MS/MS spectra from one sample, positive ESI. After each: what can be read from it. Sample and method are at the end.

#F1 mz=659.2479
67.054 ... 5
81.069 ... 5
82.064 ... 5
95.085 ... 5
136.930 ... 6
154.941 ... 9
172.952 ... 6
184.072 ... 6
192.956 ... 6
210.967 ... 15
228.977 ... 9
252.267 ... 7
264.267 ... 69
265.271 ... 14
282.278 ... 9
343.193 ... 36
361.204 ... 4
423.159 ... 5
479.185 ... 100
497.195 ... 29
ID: Losses from the precursor: C6H10O5 to 497.195, C6H12O6 to 479.185. Fragments with one fitting formula: 95.085 C7H11+, 81.069 C6H9+, 67.054 C5H7+. Retention 15.4 min.

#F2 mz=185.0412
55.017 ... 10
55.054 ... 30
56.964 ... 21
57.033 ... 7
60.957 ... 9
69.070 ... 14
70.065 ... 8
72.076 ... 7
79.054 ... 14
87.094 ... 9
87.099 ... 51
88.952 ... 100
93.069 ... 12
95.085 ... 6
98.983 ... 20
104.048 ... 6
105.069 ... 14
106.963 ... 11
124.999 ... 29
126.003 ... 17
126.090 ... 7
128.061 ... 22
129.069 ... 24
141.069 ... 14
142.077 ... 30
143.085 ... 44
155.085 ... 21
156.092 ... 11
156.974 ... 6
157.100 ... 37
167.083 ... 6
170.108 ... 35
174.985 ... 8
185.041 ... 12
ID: Best ion formula, uncertain: C6H10NaO5+. May be an in-source fragment. Some main peaks are unassigned, so the spectrum may be mixed. Retention 15.4 min.

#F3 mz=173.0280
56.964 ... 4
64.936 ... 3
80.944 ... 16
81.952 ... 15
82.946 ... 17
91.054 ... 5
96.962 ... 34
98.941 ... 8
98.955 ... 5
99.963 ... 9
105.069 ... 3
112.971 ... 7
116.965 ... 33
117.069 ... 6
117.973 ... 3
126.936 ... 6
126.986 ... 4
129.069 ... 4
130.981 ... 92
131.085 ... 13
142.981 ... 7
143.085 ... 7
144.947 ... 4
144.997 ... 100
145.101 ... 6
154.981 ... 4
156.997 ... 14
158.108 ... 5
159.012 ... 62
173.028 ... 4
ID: Reads as inorganic or metal-containing ion. A better scan would help confirm this. Estimated probability 0.78. Retention 15.4 min.

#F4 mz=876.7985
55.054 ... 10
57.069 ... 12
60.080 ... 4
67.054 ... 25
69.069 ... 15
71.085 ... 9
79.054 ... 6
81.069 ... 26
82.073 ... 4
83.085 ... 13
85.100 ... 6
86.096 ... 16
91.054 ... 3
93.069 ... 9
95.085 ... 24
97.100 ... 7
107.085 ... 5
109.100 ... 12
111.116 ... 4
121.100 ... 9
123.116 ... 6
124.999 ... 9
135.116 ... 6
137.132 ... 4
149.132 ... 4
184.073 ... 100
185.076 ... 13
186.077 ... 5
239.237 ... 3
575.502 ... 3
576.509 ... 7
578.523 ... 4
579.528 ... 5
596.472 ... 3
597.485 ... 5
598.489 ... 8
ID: Fragments with one fitting formula: 135.116 C10H15+, 123.116 C9H15+, 121.100 C9H13+, 109.100 C8H13+, 107.085 C8H11+, 97.100 C7H13+, 95.085 C7H11+, 93.069 C7H9+, 86.096 C5H12N+, 85.100 C6H13+, 83.085 C6H11+, 81.069 C6H9+, 79.054 C6H7+, 71.085 C5H11+, 69.069 C5H9+, 67.054 C5H7+, 57.069 C4H9+, 55.054 C4H7+. Retention 15.4 min.

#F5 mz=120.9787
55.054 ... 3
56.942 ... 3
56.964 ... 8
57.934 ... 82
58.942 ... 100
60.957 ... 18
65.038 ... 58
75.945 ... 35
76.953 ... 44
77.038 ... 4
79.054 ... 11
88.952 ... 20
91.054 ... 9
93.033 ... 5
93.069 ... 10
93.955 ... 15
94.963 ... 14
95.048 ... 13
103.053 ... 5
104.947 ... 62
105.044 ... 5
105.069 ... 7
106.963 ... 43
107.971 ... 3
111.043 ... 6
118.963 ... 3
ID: Reads as inorganic or metal-containing ion. Estimated probability 0.80. Retention 15.4 min.

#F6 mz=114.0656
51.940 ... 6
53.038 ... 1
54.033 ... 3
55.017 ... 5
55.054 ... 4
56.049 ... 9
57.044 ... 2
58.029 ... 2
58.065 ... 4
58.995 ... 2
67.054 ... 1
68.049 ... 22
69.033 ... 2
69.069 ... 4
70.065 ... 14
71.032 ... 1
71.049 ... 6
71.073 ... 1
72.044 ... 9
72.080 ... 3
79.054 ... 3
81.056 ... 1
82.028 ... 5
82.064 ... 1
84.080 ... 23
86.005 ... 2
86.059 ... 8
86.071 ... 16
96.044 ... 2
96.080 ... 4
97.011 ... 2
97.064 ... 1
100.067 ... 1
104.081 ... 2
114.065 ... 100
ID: C4H8N3O+; most likely C4H7N3O as [M+H]+. No structure assigned. Retention 15.5 min.

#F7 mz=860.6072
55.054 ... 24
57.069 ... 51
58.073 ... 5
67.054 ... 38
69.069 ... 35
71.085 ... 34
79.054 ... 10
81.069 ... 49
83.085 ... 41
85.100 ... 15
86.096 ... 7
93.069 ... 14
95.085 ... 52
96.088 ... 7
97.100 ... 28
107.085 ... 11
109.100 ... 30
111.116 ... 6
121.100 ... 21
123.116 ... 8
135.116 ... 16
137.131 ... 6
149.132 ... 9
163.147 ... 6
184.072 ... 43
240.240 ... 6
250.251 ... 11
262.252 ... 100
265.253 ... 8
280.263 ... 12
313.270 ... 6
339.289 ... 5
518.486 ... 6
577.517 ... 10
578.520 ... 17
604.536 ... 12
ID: Fragments with one fitting formula: 163.147 C12H19+, 149.132 C11H17+, 137.131 C10H17+, 135.116 C10H15+, 123.116 C9H15+, 121.100 C9H13+, 111.116 C8H15+, 109.100 C8H13+, 107.085 C8H11+, 97.100 C7H13+, 95.085 C7H11+, 93.069 C7H9+, 86.096 C5H12N+, 85.100 C6H13+, 83.085 C6H11+, 81.069 C6H9+, 79.054 C6H7+, 71.085 C5H11+, 69.069 C5H9+, 67.054 C5H7+, 57.069 C4H9+, 55.054 C4H7+. Retention 15.5 min.

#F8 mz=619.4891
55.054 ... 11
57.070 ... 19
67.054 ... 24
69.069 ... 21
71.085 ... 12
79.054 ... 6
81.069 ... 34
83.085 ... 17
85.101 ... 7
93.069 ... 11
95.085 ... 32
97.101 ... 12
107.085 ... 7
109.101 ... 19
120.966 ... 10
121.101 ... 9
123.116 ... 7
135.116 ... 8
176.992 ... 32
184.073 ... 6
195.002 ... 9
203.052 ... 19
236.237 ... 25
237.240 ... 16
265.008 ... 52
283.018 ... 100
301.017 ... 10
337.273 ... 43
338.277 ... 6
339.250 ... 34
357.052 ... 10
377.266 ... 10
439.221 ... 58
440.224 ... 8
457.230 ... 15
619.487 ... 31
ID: Best ion formula, uncertain: C36H68NaO6+. This ion alone may not settle the call. Retention 15.5 min.

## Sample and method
Sample origin: Homo sapiens
MS platform: Orbitrap Fusion Lumos
Preparation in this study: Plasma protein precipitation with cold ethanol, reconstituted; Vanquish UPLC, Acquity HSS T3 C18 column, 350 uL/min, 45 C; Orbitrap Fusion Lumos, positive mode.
This injection: method: C18 HSS T3, positive mode; group: suite 1 material C; extract: cold ethanol protein precipitation; material: plasma (NIST RM 8231 suite)
Study: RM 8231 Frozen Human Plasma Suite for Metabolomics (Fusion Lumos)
